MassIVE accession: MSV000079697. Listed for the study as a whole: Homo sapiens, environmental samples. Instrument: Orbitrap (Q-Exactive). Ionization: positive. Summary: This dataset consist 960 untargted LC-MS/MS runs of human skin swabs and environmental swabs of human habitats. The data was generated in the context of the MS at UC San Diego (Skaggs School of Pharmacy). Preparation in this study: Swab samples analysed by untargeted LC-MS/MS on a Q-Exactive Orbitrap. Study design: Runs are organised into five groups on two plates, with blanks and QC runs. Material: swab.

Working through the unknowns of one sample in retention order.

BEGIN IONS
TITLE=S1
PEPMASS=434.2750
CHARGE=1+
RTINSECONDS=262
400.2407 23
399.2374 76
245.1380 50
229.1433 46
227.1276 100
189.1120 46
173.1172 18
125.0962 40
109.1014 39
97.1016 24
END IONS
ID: C21H40NO8+; most likely C21H36O8 as [M+NH4]+. No structure assigned. Confidence 0.99.
Assigned peaks: 97.1016: C7H13+; 109.1014: C8H13+; 173.1172: C9H17O3+; 189.1120: C9H17O4+; 227.1276: C12H19O4+; 229.1433: C12H21O4+; 245.1380: C12H21O5+; 399.2374: C21H35O7+

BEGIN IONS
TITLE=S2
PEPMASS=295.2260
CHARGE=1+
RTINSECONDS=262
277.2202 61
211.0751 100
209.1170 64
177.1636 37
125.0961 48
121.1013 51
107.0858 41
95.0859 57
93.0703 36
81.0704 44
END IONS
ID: C18H31O3+; most likely C18H30O3 as [M+H]+. No structure assigned. Confidence 0.97.
Assigned peaks: 81.0704: C6H9+; 93.0703: C7H9+; 95.0859: C7H11+; 107.0858: C8H11+; 121.1013: C9H13+; 177.1636: C13H21+; 209.1170: C12H17O3+

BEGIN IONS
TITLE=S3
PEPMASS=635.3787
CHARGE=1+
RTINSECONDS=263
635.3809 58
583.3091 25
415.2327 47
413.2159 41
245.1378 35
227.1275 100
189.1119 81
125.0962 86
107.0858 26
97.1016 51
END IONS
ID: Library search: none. Formula candidates: C35H55O10+ (score 0.70, explains 92%). If C35H55O10+: main product ions: 415.2327 C21H35O8+, 413.2159 C21H33O8+, 245.1378 C12H21O5+, 227.1275 C12H19O4+, 189.1119 C9H17O4+, 107.0858 C8H11+, 97.1016 C7H13+.

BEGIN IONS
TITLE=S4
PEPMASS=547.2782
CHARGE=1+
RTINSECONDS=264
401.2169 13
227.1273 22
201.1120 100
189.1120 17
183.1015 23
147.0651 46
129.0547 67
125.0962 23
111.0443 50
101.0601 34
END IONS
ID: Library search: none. Formula candidates: C25H44N2O9P+ (score 0.25, explains 96%). Low-mass fragments fit 111.0443 C6H7O2+, 101.0601 C5H9O2+.

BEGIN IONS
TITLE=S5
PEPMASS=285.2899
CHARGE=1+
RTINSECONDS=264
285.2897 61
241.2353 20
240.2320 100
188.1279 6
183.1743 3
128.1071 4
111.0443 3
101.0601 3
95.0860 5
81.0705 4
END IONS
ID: [M+H]+ of C17H36N2O; probably N-[3-(Dimethylamino)propyl]dodecanamide, CCCCCCCCCCCC(=O)NCCCN(C)C or a near isomer. Class: Fatty Acyls. Confidence 0.87.
Assigned peaks: 95.0860: C7H11+; 128.1071: C7H14NO+; 240.2320: C15H30NO+; 285.2897: precursor
Possible structures for C17H36N2O [M+H]+ (probability): N-[3-(Dimethylamino)propyl]dodecanamide, CCCCCCCCCCCC(=O)NCCCN(C)C (0.87); something else (0.13)

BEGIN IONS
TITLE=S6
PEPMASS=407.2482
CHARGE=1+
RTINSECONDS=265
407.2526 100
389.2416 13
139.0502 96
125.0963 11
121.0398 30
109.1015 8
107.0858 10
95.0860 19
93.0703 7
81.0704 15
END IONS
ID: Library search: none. No confident formula. Low-mass fragments fit 139.0502 C6H7N2O2+, 109.1015 C8H13+, 107.0858 C8H11+, 95.0860 C7H11+, 93.0703 C7H9+, 81.0704 C6H9+.

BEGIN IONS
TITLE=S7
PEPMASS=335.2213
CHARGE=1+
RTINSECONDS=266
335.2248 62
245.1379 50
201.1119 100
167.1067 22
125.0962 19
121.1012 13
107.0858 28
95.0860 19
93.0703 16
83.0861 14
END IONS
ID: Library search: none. No confident formula. Low-mass fragments fit 121.1012 C9H13+, 107.0858 C8H11+, 95.0860 C7H11+, 93.0703 C7H9+, 83.0861 C6H11+.

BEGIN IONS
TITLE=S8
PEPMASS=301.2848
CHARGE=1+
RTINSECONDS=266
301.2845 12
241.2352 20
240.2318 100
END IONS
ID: [M+H]+ of C17H36N2O2; probably lauramidopropyl dimethylamine oxide, CCCCCCCCCCCC(=O)NCCC[N+](C)(C)[O-] or a near isomer. Class: Fatty Acyls. Confidence 0.76.
Assigned peaks: 240.2318: C15H30NO+; 301.2845: precursor
Possible structures for C17H36N2O2 [M+H]+ (probability): lauramidopropyl dimethylamine oxide, CCCCCCCCCCCC(=O)NCCC[N+](C)(C)[O-] (0.76); something else (0.24)

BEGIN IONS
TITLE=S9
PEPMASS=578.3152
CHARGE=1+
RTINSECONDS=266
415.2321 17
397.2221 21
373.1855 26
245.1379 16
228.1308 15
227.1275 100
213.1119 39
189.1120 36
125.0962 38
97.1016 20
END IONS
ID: Ion formula probably C27H48NO12+.
Assigned peaks: 97.1016: C7H13+; 189.1120: C9H17O4+; 213.1119: C11H17O4+; 227.1275: C12H19O4+; 245.1379: C12H21O5+; 373.1855: C18H29O8+; 397.2221: C21H33O7+; 415.2321: C21H35O8+

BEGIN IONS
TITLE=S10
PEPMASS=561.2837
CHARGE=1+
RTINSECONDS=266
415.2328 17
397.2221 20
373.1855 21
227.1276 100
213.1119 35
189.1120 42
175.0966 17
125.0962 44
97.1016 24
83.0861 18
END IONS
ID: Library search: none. Formula candidates: C27H46O10P+ (score 0.76, explains 96%). If right, neutral C27H45O10P, [M+H]+. If C27H46O10P+: peaks explained: 397.2221 C21H33O7+, 227.1276 C12H19O4+, 213.1119 C11H17O4+, 189.1120 C9H17O4+, 175.0966 C8H15O4+, 97.1016 C7H13+, 83.0861 C6H11+.

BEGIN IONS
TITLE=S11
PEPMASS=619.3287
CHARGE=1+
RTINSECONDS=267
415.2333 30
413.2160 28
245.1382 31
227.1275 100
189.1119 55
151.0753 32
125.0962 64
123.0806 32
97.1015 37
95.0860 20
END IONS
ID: Ion formula probably C30H51O13+. Another ion of the same compound would help confirm this. Confidence 0.56.
Assigned peaks: 95.0860: C7H11+; 97.1015: C7H13+; 151.0753: C9H11O2+; 189.1119: C9H17O4+; 227.1275: C12H19O4+; 245.1382: C12H21O5+; 413.2160: C21H33O8+; 415.2333: C21H35O8+

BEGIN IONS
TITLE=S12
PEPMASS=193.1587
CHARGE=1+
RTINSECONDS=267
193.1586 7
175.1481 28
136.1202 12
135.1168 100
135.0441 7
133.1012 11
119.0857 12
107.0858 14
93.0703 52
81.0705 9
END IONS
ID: C13H21O+; most likely C13H20O as [M+H]+. No structure assigned. Confidence 0.79.
Assigned peaks: 81.0705: C6H9+; 93.0703: C7H9+; 107.0858: C8H11+; 119.0857: C9H11+; 133.1012: C10H13+; 135.1168: C10H15+; 175.1481: C13H19+; 193.1586: precursor
Possible structures for C13H20O [M+H]+ (probability): Ionone, CC(=O)C=CC1C(C)=CCCC1(C)C (0.10); 1-(3-methyl-6-prop-1-en-2-ylcyclohex-2-en-1-yl)propan-2-one, C=C(C)C1CCC(C)=CC1CC(C)=O (0.05); pseudoionone, CC(=O)C=CC=C(C)CCC=C(C)C (0.04); something else (0.81)

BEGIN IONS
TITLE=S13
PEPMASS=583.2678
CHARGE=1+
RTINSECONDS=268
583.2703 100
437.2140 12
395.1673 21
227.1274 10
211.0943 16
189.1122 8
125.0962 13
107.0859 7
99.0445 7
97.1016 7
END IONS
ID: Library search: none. No confident formula. Low-mass fragments fit 107.0859 C8H11+, 99.0445 C5H7O2+, 97.1016 C7H13+.

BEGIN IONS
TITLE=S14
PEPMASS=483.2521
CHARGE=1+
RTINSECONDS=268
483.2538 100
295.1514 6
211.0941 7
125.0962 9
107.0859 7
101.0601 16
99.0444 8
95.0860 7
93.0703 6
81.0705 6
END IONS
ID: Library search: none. No confident formula. Low-mass fragments fit 107.0859 C8H11+, 101.0601 C5H9O2+, 99.0444 C5H7O2+, 95.0860 C7H11+, 93.0703 C7H9+, 81.0705 C6H9+.

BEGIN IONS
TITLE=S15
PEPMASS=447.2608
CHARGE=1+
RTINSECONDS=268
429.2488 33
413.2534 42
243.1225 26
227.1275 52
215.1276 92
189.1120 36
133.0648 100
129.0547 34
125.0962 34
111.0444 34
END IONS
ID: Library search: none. Formula candidates: C22H39O9+ (score 0.63, explains 93%); C23H35N4O5+ (score 0.19, explains 100%). If right, neutral C22H38O9, [M+H]+. If C22H39O9+: main product ions: 429.2488 C22H37O8+, 243.1225 C12H19O5+, 227.1275 C12H19O4+, 215.1276 C11H19O4+, 189.1120 C9H17O4+, 133.0648 C9H9O+, 129.0547 C6H9O3+, 111.0444 C6H7O2+.

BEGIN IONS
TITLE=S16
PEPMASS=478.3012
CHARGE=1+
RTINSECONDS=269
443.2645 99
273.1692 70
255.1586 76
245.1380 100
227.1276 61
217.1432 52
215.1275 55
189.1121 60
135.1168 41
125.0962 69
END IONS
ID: Ion formula probably C23H44NO9+.
Assigned peaks: 135.1168: C10H15+; 189.1121: C9H17O4+; 215.1275: C11H19O4+; 217.1432: C11H21O4+; 227.1276: C12H19O4+; 245.1380: C12H21O5+; 255.1586: C14H23O4+; 273.1692: C14H25O5+; 443.2645: C23H39O8+

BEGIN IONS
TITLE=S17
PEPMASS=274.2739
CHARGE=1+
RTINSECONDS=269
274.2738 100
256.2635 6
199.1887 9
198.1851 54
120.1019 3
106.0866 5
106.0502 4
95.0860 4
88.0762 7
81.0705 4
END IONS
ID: C16H36NO2+; most likely C16H32O2 as [M+NH4]+. No structure assigned.

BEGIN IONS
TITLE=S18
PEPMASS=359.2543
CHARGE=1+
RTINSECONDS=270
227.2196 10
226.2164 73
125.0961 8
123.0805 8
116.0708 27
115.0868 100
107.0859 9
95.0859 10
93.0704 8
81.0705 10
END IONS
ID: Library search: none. Formula candidates: C18H35N2O5+ (score 0.53, explains 88%). If right, neutral C18H34N2O5, [M+H]+. If C18H35N2O5+: main product ions: 226.2164 C14H28NO+, 116.0708 C5H10NO2+, 115.0868 C5H11N2O+, 107.0859 C8H11+, 95.0859 C7H11+, 93.0704 C7H9+, 81.0705 C6H9+.

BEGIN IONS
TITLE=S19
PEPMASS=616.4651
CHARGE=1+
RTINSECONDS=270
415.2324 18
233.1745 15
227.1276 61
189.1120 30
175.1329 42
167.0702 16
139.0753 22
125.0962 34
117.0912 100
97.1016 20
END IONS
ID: [M+NH4]+ of C30H62O11; probably PPG (10), CC(O)COC(C)COC(C)COC(C)COC(C)COC(C)COC(C)COC(C)COC(C)COC(C)CO or a near isomer. Class: Organooxygen compounds. This scan alone may not settle the call. Confidence 0.79.
Assigned peaks: 97.1016: C7H13+; 117.0912: C6H13O2+; 139.0753: C8H11O2+; 167.0702: C9H11O3+; 175.1329: C9H19O3+; 189.1120: C9H17O4+; 227.1276: C12H19O4+; 233.1745: C12H25O4+
Possible structures for C30H62O11 [M+NH4]+ (probability): PPG (10), CC(O)COC(C)COC(C)COC(C)COC(C)COC(C)COC(C)COC(C)COC(C)COC(C)CO (0.38); CC(O)COC(C)COC(C)COC(C)COC(C)COCC(C)OCC(C)OCC(C)OCC(C)OCC(C)O (0.04); something else (0.58)

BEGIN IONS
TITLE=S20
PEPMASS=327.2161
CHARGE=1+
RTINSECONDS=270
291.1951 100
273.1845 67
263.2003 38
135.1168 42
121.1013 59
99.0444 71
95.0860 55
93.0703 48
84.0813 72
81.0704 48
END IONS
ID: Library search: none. No confident formula. Losses from the precursor: 2 H2O to 291.1951, 3 H2O to 273.1845, CH2O2 + H2O to 263.2003. Low-mass fragments fit 135.1168 C10H15+, 121.1013 C9H13+, 99.0444 C5H7O2+, 95.0860 C7H11+, 93.0703 C7H9+, 84.0813 C5H10N+, 81.0704 C6H9+.

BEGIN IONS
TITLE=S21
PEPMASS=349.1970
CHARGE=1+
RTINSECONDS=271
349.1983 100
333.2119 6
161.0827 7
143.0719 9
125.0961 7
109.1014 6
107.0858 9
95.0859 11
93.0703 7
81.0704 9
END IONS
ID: C18H30NaO5+; most likely C18H30O5 as [M+Na]+. No structure assigned. Another ion of the same compound would help confirm this. Confidence 0.76.
Assigned peaks: 81.0704: C6H9+; 93.0703: C7H9+; 95.0859: C7H11+; 107.0858: C8H11+; 109.1014: C8H13+; 349.1983: precursor

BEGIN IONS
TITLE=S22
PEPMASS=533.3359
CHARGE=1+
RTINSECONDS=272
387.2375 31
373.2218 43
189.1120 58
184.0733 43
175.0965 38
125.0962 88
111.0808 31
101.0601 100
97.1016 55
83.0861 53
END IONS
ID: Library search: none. Formula candidates: C26H50N2O7P+ (score 0.48, explains 100%). Low-mass fragments fit 111.0808 C7H11O+, 101.0601 C5H9O2+, 97.1016 C7H13+, 83.0861 C6H11+.

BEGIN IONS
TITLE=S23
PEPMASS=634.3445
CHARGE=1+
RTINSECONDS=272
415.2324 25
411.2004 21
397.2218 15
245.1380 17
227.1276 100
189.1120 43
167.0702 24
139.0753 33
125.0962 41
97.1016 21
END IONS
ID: Ion formula probably C30H52NO13+. Confidence 0.69.
Assigned peaks: 97.1016: C7H13+; 139.0753: C8H11O2+; 167.0702: C9H11O3+; 189.1120: C9H17O4+; 227.1276: C12H19O4+; 245.1380: C12H21O5+; 397.2218: C21H33O7+; 411.2004: C21H31O8+; 415.2324: C21H35O8+

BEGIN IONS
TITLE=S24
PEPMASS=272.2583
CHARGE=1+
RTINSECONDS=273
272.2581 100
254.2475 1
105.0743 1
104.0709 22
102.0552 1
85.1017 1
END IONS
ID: [M+H]+ of C16H33NO2; probably 2-(Dodecyldimethylammonio)acetate, CCCCCCCCCCCC[N+](C)(C)CC(=O)[O-] or a near isomer. Class: Carboxylic acids and derivatives. Confidence 0.79.
Assigned peaks: 85.1017: C6H13+; 104.0709: C4H10NO2+; 272.2581: precursor
Possible structures for C16H33NO2 [M+H]+ (probability): 2-(Dodecyldimethylammonio)acetate, CCCCCCCCCCCC[N+](C)(C)CC(=O)[O-] (0.79); something else (0.21)

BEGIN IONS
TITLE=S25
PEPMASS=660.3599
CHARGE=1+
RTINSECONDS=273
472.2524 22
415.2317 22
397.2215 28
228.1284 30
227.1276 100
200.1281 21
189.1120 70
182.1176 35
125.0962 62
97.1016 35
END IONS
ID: C32H54NO13+; most likely C32H53NO13 as [M+H]+. No structure assigned. Confidence 0.79.
Assigned peaks: 97.1016: C7H13+; 182.1176: C10H16NO2+; 189.1120: C9H17O4+; 200.1281: C10H18NO3+; 227.1276: C12H19O4+; 397.2215: C21H33O7+; 415.2317: C21H35O8+

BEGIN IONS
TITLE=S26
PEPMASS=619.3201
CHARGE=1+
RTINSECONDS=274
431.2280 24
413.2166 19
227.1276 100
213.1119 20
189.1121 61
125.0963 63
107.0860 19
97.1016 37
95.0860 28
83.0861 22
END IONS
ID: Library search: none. No confident formula. Low-mass fragments fit 107.0860 C8H11+, 97.1016 C7H13+, 95.0860 C7H11+, 83.0861 C6H11+.

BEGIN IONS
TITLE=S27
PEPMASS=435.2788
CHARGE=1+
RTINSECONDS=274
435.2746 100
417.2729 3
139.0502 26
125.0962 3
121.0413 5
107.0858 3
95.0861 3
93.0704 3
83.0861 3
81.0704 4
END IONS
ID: Ion formula probably C21H40NO8+. What was isolated is the M+1 isotope of that ion.

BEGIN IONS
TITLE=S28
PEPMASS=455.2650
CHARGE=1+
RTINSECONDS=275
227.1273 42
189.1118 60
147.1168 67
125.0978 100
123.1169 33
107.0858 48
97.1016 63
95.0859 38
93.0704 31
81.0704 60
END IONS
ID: The ion is C24H39O8+. Confidence 0.95.
Assigned peaks: 81.0704: C6H9+; 93.0704: C7H9+; 95.0859: C7H11+; 97.1016: C7H13+; 107.0858: C8H11+; 123.1169: C9H15+; 147.1168: C11H15+; 189.1118: C9H17O4+; 227.1273: C12H19O4+

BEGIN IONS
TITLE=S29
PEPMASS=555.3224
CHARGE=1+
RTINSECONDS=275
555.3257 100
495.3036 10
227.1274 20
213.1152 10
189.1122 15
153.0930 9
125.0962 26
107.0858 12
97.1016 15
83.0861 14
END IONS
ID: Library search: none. No confident formula. Losses from the precursor: C2H4O2 to 495.3036. Low-mass fragments fit 107.0858 C8H11+, 97.1016 C7H13+, 83.0861 C6H11+.

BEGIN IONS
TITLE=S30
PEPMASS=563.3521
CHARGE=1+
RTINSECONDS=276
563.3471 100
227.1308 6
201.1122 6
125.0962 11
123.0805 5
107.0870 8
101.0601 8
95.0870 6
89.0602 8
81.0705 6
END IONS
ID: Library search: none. No confident formula. Low-mass fragments fit 101.0601 C5H9O2+, 89.0602 C4H9O2+, 81.0705 C6H9+.

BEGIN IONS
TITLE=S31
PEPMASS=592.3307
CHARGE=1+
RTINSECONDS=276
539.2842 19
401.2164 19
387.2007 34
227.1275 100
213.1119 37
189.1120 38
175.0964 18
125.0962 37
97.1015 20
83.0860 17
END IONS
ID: Ion formula probably C28H50NO12+.
Assigned peaks: 83.0860: C6H11+; 97.1015: C7H13+; 175.0964: C8H15O4+; 189.1120: C9H17O4+; 213.1119: C11H17O4+; 227.1275: C12H19O4+; 387.2007: C19H31O8+; 401.2164: C20H33O8+; 539.2842: C28H43O10+

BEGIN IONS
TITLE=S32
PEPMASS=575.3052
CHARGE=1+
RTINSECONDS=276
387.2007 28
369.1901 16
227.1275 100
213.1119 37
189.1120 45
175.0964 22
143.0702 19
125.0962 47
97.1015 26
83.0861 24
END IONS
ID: Ion formula probably C28H47O12+.
Assigned peaks: 83.0861: C6H11+; 97.1015: C7H13+; 143.0702: C7H11O3+; 175.0964: C8H15O4+; 189.1120: C9H17O4+; 213.1119: C11H17O4+; 227.1275: C12H19O4+; 369.1901: C19H29O7+; 387.2007: C19H31O8+

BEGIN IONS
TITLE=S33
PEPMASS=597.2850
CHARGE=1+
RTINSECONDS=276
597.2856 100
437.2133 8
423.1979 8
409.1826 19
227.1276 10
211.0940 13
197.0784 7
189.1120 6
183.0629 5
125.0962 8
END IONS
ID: Ion formula probably C28H46NaO12+.
Assigned peaks: 183.0629: C7H12NaO4+; 189.1120: C9H17O4+; 197.0784: C8H14NaO4+; 211.0940: C9H16NaO4+; 227.1276: C12H19O4+; 409.1826: C19H30NaO8+; 423.1979: C20H32NaO8+; 437.2133: C21H34NaO8+; 597.2856: precursor

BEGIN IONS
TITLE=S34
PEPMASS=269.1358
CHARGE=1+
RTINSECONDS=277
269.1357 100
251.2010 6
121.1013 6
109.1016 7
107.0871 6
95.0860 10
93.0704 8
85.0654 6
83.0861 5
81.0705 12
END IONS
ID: Ion formula probably C12H22NaO5+. Confidence 0.56.
Assigned peaks: 81.0705: C6H9+; 83.0861: C6H11+; 85.0654: C5H9O+; 93.0704: C7H9+; 95.0860: C7H11+; 109.1016: C8H13+; 121.1013: C9H13+; 269.1357: precursor
